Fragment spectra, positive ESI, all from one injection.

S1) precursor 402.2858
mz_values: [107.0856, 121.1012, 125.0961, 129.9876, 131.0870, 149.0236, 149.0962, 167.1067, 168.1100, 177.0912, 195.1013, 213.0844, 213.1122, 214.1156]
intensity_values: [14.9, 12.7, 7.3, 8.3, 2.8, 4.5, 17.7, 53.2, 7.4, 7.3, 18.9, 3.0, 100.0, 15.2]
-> Tentative composition C21H40NO6+. RT = 324 s.
Fragment ions: m/z 213.1122 C11H17O4+ loss of C10H23NO2 | m/z 195.1013 C11H15O3+ | m/z 177.0912 C11H13O2+ | m/z 167.1067 C10H15O2+ | m/z 149.0962 C10H13O+ | m/z 149.0236 C8H5O3+ | m/z 125.0961 C8H13O+ | m/z 121.1012 C9H13+ | m/z 107.0856 C8H11+

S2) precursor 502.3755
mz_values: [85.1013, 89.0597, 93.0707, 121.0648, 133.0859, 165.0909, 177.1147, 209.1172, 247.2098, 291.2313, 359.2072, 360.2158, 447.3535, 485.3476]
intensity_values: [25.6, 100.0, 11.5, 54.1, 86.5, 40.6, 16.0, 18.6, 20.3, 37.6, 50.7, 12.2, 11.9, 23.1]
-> [M+NH4]+ of C27H48O7; a weak lead is CCCCCCCCCc1ccc(OCCOCCOCCOCCOCCOCCO)cc1 or something close to it. Likely class: Benzene and substituted derivatives. RT = 325 s.
Fragment ions: m/z 485.3476 C27H49O7+ loss of NH3 | m/z 359.2072 C18H31O7+ loss of C9H21N | m/z 209.1172 C12H17O3+ | m/z 165.0909 C10H13O2+ | m/z 121.0648 C8H9O+ | m/z 93.0707 C7H9+ | m/z 85.1013 C6H13+
Candidates for C27H48O7 [M+NH4]+, with the chance of each: CCCCCCC(C)(C)c1ccc(OCCOCCOCCOCCOCCOCCO)cc1: 0.21 | CCCCCCCCCc1ccc(OCCOCCOCCOCCOCCOCCO)cc1: 0.14 | something else: 0.65

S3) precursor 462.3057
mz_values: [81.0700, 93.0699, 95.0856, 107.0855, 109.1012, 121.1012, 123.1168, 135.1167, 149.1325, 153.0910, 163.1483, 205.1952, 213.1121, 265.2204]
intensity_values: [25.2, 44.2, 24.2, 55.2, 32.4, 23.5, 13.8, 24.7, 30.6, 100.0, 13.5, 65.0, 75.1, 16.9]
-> By mass alone: 163.1483 C12H19+, 149.1325 C11H17+, 135.1167 C10H15+, 123.1168 C9H15+, 121.1012 C9H13+, 109.1012 C8H13+, 107.0855 C8H11+, 95.0856 C7H11+, 93.0699 C7H9+, 81.0700 C6H9+. RT = 325 s

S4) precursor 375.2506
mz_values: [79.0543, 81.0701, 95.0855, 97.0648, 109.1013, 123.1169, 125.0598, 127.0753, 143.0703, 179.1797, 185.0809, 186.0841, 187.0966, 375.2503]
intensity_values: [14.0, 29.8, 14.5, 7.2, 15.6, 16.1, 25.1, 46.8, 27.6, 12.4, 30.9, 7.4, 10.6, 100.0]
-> Tentative composition C21H36NaO4+. This ion alone may not settle the call. RT = 326 s.
Fragment ions: m/z 375.2503 precursor | m/z 187.0966 C9H15O4+ loss of C12H21Na | m/z 185.0809 C9H13O4+ loss of C12H23Na | m/z 179.1797 C13H23+ loss of C8H13NaO4 | m/z 143.0703 C7H11O3+ | m/z 127.0753 C7H11O2+ | m/z 125.0598 C7H9O2+ | m/z 123.1169 C9H15+ | m/z 109.1013 C8H13+ | m/z 97.0648 C6H9O+ | m/z 95.0855 C7H11+ | m/z 81.0701 C6H9+ | m/z 79.0543 C6H7+

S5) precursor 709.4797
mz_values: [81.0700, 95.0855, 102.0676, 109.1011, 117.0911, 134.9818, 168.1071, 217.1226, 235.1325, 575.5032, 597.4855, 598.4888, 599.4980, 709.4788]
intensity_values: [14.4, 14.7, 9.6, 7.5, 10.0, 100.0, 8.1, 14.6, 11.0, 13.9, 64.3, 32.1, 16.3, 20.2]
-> [M+Na]+ of C38H71O8P; a weak lead is CCCCCC=CCC=CCCCCCCCCCC(=O)OC(COC(=O)CCCCCCCCCCCCC)COP(=O)(O)OC or something close to it. Likely class: Glycerophospholipids. RT = 326 s.
Fragment ions: m/z 709.4788 precursor | m/z 599.4980 C37H68NaO4+ loss of CH3O4P | m/z 235.1325 C14H19O3+ | m/z 217.1226 C14H17O2+ | m/z 134.9818 CH5NaO4P+ | m/z 117.0911 C6H13O2+ | m/z 109.1011 C8H13+ | m/z 95.0855 C7H11+ | m/z 81.0700 C6H9+
Candidates for C38H71O8P [M+Na]+, with the chance of each: CCCCCC=CCC=CCCCCCCCC(=O)OC(COC(=O)CCCCCCCCCCCCCCC)COP(=O)(O)OC: 0.21 | CCCC=CCC=CCCCCCCCC(=O)OC(COC(=O)CCCCCCCCCCCCCCCCC)COP(=O)(O)OC: 0.04 | CCCCCC=CCC=CCCCCCCCCCC(=O)OC(COC(=O)CCCCCCCCCCCCC)COP(=O)(O)OC: 0.03 | CCCCCCC=CCC=CCCCCCCCC(=O)OC(COC(=O)CCCCCCCCCCCCCC)COP(=O)(O)OC: 0.03 | something else: 0.69

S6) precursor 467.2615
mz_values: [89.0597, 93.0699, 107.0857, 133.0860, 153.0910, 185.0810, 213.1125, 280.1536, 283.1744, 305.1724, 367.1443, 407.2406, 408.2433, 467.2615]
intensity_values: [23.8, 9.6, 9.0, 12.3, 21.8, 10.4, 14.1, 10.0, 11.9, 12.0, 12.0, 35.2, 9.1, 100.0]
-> Tentative composition C23H40NaO8+. This spectrum alone may not be enough to confirm it. RT = 326 s.
Fragment ions: m/z 467.2615 precursor | m/z 407.2406 C21H36NaO6+ loss of C2H4O2 | m/z 305.1724 C16H26NaO4+ loss of C7H14O4 | m/z 283.1744 C12H27O7+ loss of C11H13NaO | m/z 213.1125 C11H17O4+ | m/z 185.0810 C9H13O4+ | m/z 153.0910 C9H13O2+ | m/z 133.0860 C6H13O3+ | m/z 107.0857 C8H11+ | m/z 93.0699 C7H9+ | m/z 89.0597 C4H9O2+

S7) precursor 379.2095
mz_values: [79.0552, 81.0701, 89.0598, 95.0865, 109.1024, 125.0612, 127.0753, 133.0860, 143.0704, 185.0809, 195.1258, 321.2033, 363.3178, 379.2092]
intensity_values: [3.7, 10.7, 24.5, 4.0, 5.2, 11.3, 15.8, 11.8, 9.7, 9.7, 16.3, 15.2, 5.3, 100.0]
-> By mass alone: 95.0865 C7H11+, 89.0598 C4H9O2+, 81.0701 C6H9+, 79.0552 C6H7+. Often a marker: 89.0598 (polyethylene glycol unit); isomers are possible. RT = 326 s

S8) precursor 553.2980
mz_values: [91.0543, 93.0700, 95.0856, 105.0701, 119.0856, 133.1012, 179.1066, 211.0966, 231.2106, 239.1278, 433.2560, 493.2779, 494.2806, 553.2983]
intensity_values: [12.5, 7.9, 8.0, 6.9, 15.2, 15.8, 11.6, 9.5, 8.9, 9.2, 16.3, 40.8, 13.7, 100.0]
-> Ranked ion formulas (unconfirmed): C24H45N2O12+ (97% of fragment height). Precursor loses C2H4O2 to 493.2779. By mass alone: 133.1012 C10H13+, 119.0856 C9H11+, 105.0701 C8H9+, 95.0856 C7H11+, 93.0700 C7H9+, 91.0543 C7H7+. Often a marker: 91.0543 (benzyl or tropylium); isomers are possible. RT = 327 s

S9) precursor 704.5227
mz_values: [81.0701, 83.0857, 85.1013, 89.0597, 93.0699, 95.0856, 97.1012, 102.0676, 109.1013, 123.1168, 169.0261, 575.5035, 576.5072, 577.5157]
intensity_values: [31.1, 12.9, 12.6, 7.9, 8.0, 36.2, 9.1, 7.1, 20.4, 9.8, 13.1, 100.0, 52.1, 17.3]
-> [M+NH4]+ of C38H71O8P; a weak lead is CCCCCC=CCC=CCCCCCCCC(=O)OC(COC(=O)CCCCCCCCCCCCCCC)COP(=O)(O)OC or something close to it. Likely class: Glycerophospholipids. RT = 328 s.
Fragment ions: m/z 577.5157 C37H69O4+ loss of CH6NO4P | m/z 575.5035 C37H67O4+ loss of CH8NO4P | m/z 169.0261 C4H10O5P+ | m/z 123.1168 C9H15+ | m/z 109.1013 C8H13+ | m/z 97.1012 C7H13+ | m/z 95.0856 C7H11+ | m/z 93.0699 C7H9+ | m/z 85.1013 C6H13+ | m/z 83.0857 C6H11+ | m/z 81.0701 C6H9+
Candidates for C38H71O8P [M+NH4]+, with the chance of each: CCCCCC=CCC=CCCCCCCCC(=O)OC(COC(=O)CCCCCCCCCCCCCCC)COP(=O)(O)OC: 0.53 | CCCCCC=CCC=CCCCCCCCC(=O)OCC(COP(=O)(O)OC)OC(=O)CCCCCCCCCCCCCCC (in silico): 0.04 | CCCCCC=CCCCCCCCC(=O)OCC(COP(=O)(O)OC)OC(=O)CCCCCCCC=CCCCCCCCCC: 0.03 | something else: 0.40

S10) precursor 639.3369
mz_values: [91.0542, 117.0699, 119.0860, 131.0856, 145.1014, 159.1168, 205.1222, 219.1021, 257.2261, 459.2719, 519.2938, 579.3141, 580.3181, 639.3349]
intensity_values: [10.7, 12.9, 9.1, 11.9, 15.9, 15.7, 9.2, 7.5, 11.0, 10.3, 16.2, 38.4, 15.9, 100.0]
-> Precursor loses C2H4O2 to 579.3141, C6H12O6 to 459.2719. By mass alone: 159.1168 C12H15+, 145.1014 C11H13+, 131.0856 C10H11+, 119.0860 C9H11+, 117.0699 C9H9+, 91.0542 C7H7+. Often a marker: 91.0542 (benzyl or tropylium); isomers are possible. RT = 328 s

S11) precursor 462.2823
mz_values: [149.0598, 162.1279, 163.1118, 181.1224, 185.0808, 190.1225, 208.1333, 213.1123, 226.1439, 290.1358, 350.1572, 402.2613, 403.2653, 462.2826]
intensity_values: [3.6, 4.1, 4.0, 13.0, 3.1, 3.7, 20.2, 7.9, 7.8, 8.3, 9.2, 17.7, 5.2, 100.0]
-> C24H41NNaO6+; most likely C24H41NO6 as [M+Na]+. No structure assigned. RT = 329 s.
Fragment ions: m/z 462.2826 precursor | m/z 402.2613 C22H37NNaO4+ loss of C2H4O2 | m/z 350.1572 C16H25NNaO6+ loss of C8H16 | m/z 290.1358 C14H21NNaO4+ loss of C10H20O2 | m/z 226.1439 C12H20NO3+ | m/z 213.1123 C11H17O4+ | m/z 208.1333 C12H18NO2+ | m/z 190.1225 C12H16NO+ | m/z 185.0808 C9H13O4+ | m/z 181.1224 C11H17O2+ | m/z 163.1118 C11H15O+ | m/z 162.1279 C11H16N+ | m/z 149.0598 C9H9O2+

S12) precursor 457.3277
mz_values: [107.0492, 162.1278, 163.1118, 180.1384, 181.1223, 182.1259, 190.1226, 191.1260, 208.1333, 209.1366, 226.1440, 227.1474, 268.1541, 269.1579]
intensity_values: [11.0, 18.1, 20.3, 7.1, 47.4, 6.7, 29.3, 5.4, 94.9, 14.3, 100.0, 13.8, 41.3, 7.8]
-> C24H45N2O6+; most likely C24H41NO6 as [M+NH4]+. No structure assigned. This ion alone may not settle the call. RT = 329 s.
Fragment ions: m/z 268.1541 C14H22NO4+ loss of C10H23NO2 | m/z 226.1440 C12H20NO3+ | m/z 208.1333 C12H18NO2+ | m/z 190.1226 C12H16NO+ | m/z 181.1223 C11H17O2+ | m/z 180.1384 C11H18NO+ | m/z 163.1118 C11H15O+ | m/z 162.1278 C11H16N+ | m/z 107.0492 C7H7O+

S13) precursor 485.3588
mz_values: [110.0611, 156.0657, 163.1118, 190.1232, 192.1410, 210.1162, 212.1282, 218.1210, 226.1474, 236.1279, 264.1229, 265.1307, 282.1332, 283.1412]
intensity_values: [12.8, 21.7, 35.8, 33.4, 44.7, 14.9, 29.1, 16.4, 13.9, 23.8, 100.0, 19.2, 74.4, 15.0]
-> No confident match or formula. RT = 329 s

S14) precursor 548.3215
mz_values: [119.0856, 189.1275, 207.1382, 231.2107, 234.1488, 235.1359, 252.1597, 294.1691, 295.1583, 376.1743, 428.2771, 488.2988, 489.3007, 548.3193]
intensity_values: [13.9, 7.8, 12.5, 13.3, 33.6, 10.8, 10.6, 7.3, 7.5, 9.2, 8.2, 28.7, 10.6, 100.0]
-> Tentative composition C28H47NNaO8+. This ion alone may not settle the call. RT = 330 s.
Fragment ions: m/z 548.3193 precursor | m/z 488.2988 C26H43NNaO6+ loss of C2H4O2 | m/z 376.1743 C18H27NNaO6+ loss of C10H20O2 | m/z 295.1583 C19H21NO2+• | m/z 252.1597 C14H22NO3+ | m/z 235.1359 C17H17N+• | m/z 234.1488 C14H20NO2+ | m/z 231.2107 C17H27+ | m/z 207.1382 C13H19O2+ | m/z 189.1275 C13H17O+ | m/z 119.0856 C9H11+

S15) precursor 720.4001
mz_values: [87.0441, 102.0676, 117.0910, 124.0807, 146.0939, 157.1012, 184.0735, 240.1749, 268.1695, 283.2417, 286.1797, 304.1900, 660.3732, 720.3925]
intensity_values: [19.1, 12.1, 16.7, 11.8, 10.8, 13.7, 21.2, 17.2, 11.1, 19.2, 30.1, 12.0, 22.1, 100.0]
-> By mass alone: 157.1012 C12H13+, 87.0441 C4H7O2+. RT = 330 s

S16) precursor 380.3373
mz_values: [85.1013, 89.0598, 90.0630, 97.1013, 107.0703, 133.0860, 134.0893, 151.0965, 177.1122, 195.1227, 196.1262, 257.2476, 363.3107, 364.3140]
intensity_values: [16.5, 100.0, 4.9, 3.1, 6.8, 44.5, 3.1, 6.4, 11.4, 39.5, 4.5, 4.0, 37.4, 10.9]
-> [M+NH4]+ of C20H42O5; probably 3,6,9,12-Tetraoxatetracosan-1-ol, CCCCCCCCCCCCOCCOCCOCCOCCO or a near isomer. Likely class: Organooxygen compounds. RT = 330 s.
Fragment ions: m/z 363.3107 C20H43O5+ loss of NH3 | m/z 195.1227 C8H19O5+ loss of C12H27N | m/z 151.0965 C6H15O4+ | m/z 107.0703 C4H11O3+ | m/z 85.1013 C6H13+
Candidates for C20H42O5 [M+NH4]+, with the chance of each: 3,6,9,12-Tetraoxatetracosan-1-ol, CCCCCCCCCCCCOCCOCCOCCOCCO: 0.82 | 2-[2-[2-[2-(3-methylundecoxy)ethoxy]ethoxy]ethoxy]ethanol, CCCCCCCCC(C)CCOCCOCCOCCOCCO: 0.06 | something else: 0.12

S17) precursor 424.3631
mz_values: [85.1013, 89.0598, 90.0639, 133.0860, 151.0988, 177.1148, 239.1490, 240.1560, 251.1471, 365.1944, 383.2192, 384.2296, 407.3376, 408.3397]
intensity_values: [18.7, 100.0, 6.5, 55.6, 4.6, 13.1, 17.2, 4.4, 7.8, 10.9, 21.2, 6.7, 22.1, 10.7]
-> [M+NH4]+ of C22H46O6; probably Laureth-5, CCCCCCCCCCCCOCCOCCOCCOCCOCCO or a near isomer. Likely class: Organooxygen compounds. RT = 331 s.
Fragment ions: m/z 407.3376 C22H47O6+ loss of NH3 | m/z 239.1490 C10H23O6+ loss of C12H27N | m/z 85.1013 C6H13+
Candidates for C22H46O6 [M+NH4]+, with the chance of each: Laureth-5, CCCCCCCCCCCCOCCOCCOCCOCCOCCO: 0.79 | something else: 0.21

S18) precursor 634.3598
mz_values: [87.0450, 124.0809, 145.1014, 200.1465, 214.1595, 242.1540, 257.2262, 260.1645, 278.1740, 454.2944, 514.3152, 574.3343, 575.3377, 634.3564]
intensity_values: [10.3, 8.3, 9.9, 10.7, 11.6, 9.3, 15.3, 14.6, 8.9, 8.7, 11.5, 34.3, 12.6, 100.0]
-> Tentative composition C34H52NO10+. RT = 331 s.
Fragment ions: m/z 634.3564 precursor | m/z 574.3343 C32H48NO8+ loss of C2H4O2 | m/z 514.3152 C30H44NO6+ loss of C4H8O4 | m/z 454.2944 C28H40NO4+ loss of C6H12O6 | m/z 278.1740 C16H24NO3+ | m/z 260.1645 C16H22NO2+ | m/z 257.2262 C19H29+ | m/z 242.1540 C16H20NO+ | m/z 214.1595 C15H20N+ | m/z 145.1014 C11H13+ | m/z 87.0450 C4H7O2+

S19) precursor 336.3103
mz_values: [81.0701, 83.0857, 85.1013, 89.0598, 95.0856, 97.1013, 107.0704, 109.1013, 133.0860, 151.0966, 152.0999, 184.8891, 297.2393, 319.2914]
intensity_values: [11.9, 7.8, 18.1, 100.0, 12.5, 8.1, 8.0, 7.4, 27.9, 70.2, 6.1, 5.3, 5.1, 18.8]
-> [M+NH4]+ of C18H38O4; a weak lead is Triethylene Glycol Monododecyl Ether, CCCCCCCCCCCCOCCOCCOCCO or something close to it. Likely class: Organooxygen compounds. RT = 332 s.
Fragment ions: m/z 151.0966 C6H15O4+ loss of C12H27N | m/z 109.1013 C8H13+ | m/z 107.0704 C4H11O3+ | m/z 97.1013 C7H13+ | m/z 95.0856 C7H11+ | m/z 85.1013 C6H13+ | m/z 83.0857 C6H11+ | m/z 81.0701 C6H9+
Candidates for C18H38O4 [M+NH4]+, with the chance of each: Triethylene Glycol Monododecyl Ether, CCCCCCCCCCCCOCCOCCOCCO: 0.70 | 2-[2-[2-(10-methylundecoxy)ethoxy]ethoxy]ethanol, CC(C)CCCCCCCCCOCCOCCOCCO: 0.06 | 2-[2-[2-(3-methylundecoxy)ethoxy]ethoxy]ethanol, CCCCCCCCC(C)CCOCCOCCOCCO: 0.05 | 2-[2-[2-(9-methylundecoxy)ethoxy]ethoxy]ethanol, CCC(C)CCCCCCCCOCCOCCOCCO: 0.04 | 2-[2-[2-(5-methylundecoxy)ethoxy]ethoxy]ethanol, CCCCCCC(C)CCCCOCCOCCOCCO: 0.03 | something else: 0.12

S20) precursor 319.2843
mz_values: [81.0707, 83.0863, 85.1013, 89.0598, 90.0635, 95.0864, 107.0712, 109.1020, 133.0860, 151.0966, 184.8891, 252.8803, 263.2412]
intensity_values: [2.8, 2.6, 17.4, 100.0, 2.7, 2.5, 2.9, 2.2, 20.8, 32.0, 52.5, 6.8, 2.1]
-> [M+H]+ of C18H38O4; probably Triethylene Glycol Monododecyl Ether, CCCCCCCCCCCCOCCOCCOCCO or a near isomer. Likely class: Organooxygen compounds. RT = 332 s.
Fragment ions: m/z 151.0966 C6H15O4+ loss of C12H24 | m/z 85.1013 C6H13+
Candidates for C18H38O4 [M+H]+, with the chance of each: Triethylene Glycol Monododecyl Ether, CCCCCCCCCCCCOCCOCCOCCO: 0.77 | something else: 0.23

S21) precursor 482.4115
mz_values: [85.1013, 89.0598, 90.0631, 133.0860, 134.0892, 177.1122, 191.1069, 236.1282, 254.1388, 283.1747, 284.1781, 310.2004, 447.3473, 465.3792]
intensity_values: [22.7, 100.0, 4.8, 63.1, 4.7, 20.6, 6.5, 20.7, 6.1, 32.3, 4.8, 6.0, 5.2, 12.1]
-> By mass alone: 89.0598 C4H9O2+, 85.1013 C6H13+. Often a marker: 89.0598 (polyethylene glycol unit); isomers are possible. RT = 332 s

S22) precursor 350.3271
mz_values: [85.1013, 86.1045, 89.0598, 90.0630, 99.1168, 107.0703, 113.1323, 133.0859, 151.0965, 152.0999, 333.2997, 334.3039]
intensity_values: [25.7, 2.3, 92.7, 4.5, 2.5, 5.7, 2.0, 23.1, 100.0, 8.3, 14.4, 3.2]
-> [M+NH4]+ of C19H40O4; a weak lead is 2-[2-(2-tridecoxyethoxy)ethoxy]ethanol, CCCCCCCCCCCCCOCCOCCOCCO or something close to it. Likely class: Organooxygen compounds. RT = 333 s.
Fragment ions: m/z 333.2997 C19H41O4+ loss of NH3 | m/z 151.0965 C6H15O4+ loss of C13H29N | m/z 107.0703 C4H11O3+ | m/z 85.1013 C6H13+
Candidates for C19H40O4 [M+NH4]+, with the chance of each: 2-[2-(2-tridecoxyethoxy)ethoxy]ethanol, CCCCCCCCCCCCCOCCOCCOCCO: 0.57 | 2-[2-[2-(11-methyldodecoxy)ethoxy]ethoxy]ethanol, CC(C)CCCCCCCCCCOCCOCCOCCO: 0.07 | something else: 0.36

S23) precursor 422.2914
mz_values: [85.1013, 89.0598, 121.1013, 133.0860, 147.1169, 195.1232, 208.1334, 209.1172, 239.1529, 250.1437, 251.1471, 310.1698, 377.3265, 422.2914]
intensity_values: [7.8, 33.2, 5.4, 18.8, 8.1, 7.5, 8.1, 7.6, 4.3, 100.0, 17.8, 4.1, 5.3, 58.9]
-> Ranked ion formulas (unconfirmed): C24H40NO5+ (70% of fragment height). By mass alone: 147.1169 C11H15+, 121.1013 C9H13+, 89.0598 C4H9O2+, 85.1013 C6H13+. Often a marker: 89.0598 (polyethylene glycol unit); isomers are possible. RT = 333 s

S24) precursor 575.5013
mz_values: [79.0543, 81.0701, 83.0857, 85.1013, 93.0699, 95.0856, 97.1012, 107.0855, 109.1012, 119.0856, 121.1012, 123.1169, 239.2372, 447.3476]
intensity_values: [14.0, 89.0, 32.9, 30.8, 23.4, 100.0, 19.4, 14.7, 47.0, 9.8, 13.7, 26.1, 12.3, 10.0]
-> Ranked ion formulas (unconfirmed): C37H67O4+ (91% of fragment height). By mass alone: 123.1169 C9H15+, 121.1012 C9H13+, 119.0856 C9H11+, 109.1012 C8H13+, 107.0855 C8H11+, 97.1012 C7H13+, 95.0856 C7H11+, 93.0699 C7H9+, 85.1013 C6H13+, 83.0857 C6H11+, 81.0701 C6H9+, 79.0543 C6H7+. RT = 333 s

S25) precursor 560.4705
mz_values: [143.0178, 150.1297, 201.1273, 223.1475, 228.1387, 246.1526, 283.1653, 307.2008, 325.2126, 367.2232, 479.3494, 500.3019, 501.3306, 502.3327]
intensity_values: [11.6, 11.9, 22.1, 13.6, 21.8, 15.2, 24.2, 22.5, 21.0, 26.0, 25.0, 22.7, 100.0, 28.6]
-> Tentative composition C32H66NO4S+. A better scan would help confirm this. RT = 333 s

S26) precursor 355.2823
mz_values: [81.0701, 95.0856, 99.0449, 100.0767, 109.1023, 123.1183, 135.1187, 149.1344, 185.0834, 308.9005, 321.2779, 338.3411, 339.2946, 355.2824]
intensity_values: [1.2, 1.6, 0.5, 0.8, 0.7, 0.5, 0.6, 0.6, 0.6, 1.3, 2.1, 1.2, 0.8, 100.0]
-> Tentative composition C21H39O4+. A better scan would help confirm this. RT = 335 s

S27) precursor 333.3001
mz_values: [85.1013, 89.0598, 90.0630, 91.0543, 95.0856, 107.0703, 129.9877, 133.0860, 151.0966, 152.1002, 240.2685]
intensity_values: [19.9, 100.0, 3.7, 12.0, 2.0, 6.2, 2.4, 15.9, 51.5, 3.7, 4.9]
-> [M+H]+ of C19H40O4; a weak lead is 2-[2-(2-tridecoxyethoxy)ethoxy]ethanol, CCCCCCCCCCCCCOCCOCCOCCO or something close to it. Likely class: Organooxygen compounds. RT = 335 s.
Fragment ions: m/z 151.0966 C6H15O4+ loss of C13H26 | m/z 107.0703 C4H11O3+ | m/z 91.0543 C7H7+ | m/z 85.1013 C6H13+
Candidates for C19H40O4 [M+H]+, with the chance of each: 2-[2-(2-tridecoxyethoxy)ethoxy]ethanol, CCCCCCCCCCCCCOCCOCCOCCO: 0.63 | 2-[2-[2-(11-methyldodecoxy)ethoxy]ethoxy]ethanol, CC(C)CCCCCCCCCCOCCOCCOCCO: 0.04 | something else: 0.33

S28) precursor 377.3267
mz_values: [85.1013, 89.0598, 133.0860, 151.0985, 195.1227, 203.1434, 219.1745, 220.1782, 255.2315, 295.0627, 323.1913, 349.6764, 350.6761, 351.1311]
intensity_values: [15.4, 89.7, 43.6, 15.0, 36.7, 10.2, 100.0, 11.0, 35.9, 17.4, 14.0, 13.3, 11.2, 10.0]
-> Composition C21H45O5+; not identified further. A better scan would help confirm this. Much of the strong signal is not assigned to this ion. RT = 336 s

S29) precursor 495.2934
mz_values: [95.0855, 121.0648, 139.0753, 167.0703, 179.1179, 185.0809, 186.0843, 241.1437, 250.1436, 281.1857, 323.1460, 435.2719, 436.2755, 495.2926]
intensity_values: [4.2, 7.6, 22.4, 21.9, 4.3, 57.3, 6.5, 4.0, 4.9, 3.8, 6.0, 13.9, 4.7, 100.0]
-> C25H44NaO8+; most likely C25H44O8 as [M+Na]+. No structure assigned. RT = 336 s.
Fragment ions: m/z 495.2926 precursor | m/z 435.2719 C23H40NaO6+ loss of C2H4O2 | m/z 323.1460 C15H24NaO6+ loss of C10H20O2 | m/z 241.1437 C13H21O4+ | m/z 185.0809 C9H13O4+ | m/z 167.0703 C9H11O3+ | m/z 139.0753 C8H11O2+ | m/z 121.0648 C8H9O+ | m/z 95.0855 C7H11+

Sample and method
Organism or sample type: Zea mays
MS platform: Q-Exactive
Study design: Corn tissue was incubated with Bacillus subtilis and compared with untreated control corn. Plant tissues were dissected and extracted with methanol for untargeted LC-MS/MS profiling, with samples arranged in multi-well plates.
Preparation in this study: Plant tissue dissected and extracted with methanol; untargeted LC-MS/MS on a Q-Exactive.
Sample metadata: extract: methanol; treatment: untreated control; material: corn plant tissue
Dataset: Corn-Bacillus Interaction V
MassIVE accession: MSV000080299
